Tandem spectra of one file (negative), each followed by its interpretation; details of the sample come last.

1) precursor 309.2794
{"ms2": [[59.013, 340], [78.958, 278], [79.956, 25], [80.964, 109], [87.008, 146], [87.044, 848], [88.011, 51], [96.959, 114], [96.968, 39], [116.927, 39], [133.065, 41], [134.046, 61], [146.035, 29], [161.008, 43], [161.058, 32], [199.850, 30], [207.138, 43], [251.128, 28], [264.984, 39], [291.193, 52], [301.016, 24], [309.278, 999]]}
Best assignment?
Likely formula C20H38O2 ([M-H]-, ion C20H37O2-). (p = 0.88).
Annotated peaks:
- 59.013 C2H3O2-
- 87.044 C4H7O2-
- 309.278 C20H37O2- precursor

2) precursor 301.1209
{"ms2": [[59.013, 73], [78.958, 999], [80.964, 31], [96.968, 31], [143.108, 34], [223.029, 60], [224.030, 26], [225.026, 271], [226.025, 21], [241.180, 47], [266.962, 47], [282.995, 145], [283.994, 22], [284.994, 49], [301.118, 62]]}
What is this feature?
Ranked ion formulas (unconfirmed): C14H22O5P- 0.72. The first would be C14H23O5P as [M-H]-. Assuming C14H22O5P-: fragments: 78.958 O3P-, 59.013 C2H3O2-.

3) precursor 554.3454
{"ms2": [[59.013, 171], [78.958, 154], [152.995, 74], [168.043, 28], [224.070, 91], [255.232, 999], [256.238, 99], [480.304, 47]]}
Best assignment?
Tentatively the lipid LPC 16:0 (C24H50NO7P, [M+CH3COO]-). (p = 0.65).
Annotated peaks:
- 59.013 C2H3O2-
- 78.958 O3P-
- 152.995 C3H6O5P-
- 224.070 C14H10NO2-
- 255.232 C16H31O2-
- 480.304 C23H47NO7P- loss of C3H6O2

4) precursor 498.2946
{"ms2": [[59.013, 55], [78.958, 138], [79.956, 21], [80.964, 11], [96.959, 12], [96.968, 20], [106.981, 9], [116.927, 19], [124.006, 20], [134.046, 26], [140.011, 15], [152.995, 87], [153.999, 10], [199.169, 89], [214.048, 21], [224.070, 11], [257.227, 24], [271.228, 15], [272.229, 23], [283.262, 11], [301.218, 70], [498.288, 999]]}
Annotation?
Fragments with one fitting formula: 134.046 C5H4N5-, 59.013 C2H3O2-.

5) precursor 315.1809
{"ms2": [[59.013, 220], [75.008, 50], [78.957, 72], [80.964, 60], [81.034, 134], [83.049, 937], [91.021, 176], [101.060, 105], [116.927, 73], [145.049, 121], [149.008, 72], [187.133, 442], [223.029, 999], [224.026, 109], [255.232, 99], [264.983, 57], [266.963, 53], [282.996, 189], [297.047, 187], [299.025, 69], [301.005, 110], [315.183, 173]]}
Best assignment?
Likely formula C16H28O6 ([M-H]-, ion C16H27O6-). (p = 0.99).
Annotated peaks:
- 59.013 C2H3O2-
- 75.008 C2H3O3-
- 81.034 C5H5O-
- 83.049 C5H7O-
- 101.060 C5H9O2-
- 145.049 C6H9O4-
- 149.008 C4H5O6-
- 187.133 C10H19O3-

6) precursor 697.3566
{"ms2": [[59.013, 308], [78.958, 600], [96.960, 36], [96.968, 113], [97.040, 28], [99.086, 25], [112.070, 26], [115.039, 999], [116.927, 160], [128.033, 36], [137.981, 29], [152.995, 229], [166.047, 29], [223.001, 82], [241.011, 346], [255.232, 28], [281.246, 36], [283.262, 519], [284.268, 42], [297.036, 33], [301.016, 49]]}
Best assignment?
Tentatively the lipid PI 23:1;O (C32H59O14P, [M-H]-). (p = 0.89).
Annotated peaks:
- 59.013 C2H3O2-
- 78.958 O3P-
- 96.968 H2O4P-
- 115.039 C5H7O3-
- 152.995 C3H6O5P-
- 283.262 C18H35O2-
- 301.016 C4H14O13P-

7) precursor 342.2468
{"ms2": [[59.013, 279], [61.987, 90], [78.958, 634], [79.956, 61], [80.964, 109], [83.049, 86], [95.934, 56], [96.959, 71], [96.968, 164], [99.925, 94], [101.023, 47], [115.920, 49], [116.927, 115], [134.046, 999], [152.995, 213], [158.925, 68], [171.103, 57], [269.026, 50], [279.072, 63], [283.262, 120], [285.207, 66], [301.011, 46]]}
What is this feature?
Fragments with one fitting formula: 83.049 C5H7O-, 59.013 C2H3O2-.

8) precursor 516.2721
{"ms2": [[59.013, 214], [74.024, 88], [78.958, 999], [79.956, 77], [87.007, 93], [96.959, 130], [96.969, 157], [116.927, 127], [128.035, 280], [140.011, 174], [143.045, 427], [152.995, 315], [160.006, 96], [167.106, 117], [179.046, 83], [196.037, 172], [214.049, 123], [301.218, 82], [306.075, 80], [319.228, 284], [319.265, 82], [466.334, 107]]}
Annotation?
Tentatively the lipid LPE 20:4;O (C25H44NO8P, [M-H]-). (p = 0.75).
Annotated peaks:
- 59.013 C2H3O2-
- 74.024 C2H4NO2-
- 78.958 O3P-
- 87.007 C3H3O3-
- 96.969 H2O4P-
- 128.035 C5H6NO3-
- 140.011 C2H7NO4P-
- 152.995 C3H6O5P-
- 167.106 C10H15O2-
- 179.046 C6H12O4P-
- 196.037 C5H11NO5P-
- 214.049 C12H8NO3-
- 319.228 C23H29N-•

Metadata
Source given for the study: Rattus norvegicus
Acquired on: Thermo Q Exactive HF-X Orbitrap
This injection: method: negative ion mode, reversed phase HSS T3; chromatography: Reversed phase; ACQUITY UPLC HSS T3 (100 x 2.1mm,1.8um); material: Rat H9C2 cell line
Project: The metabolic effects of succinylation and desuccinylation of HADHB at lysine 292
Repository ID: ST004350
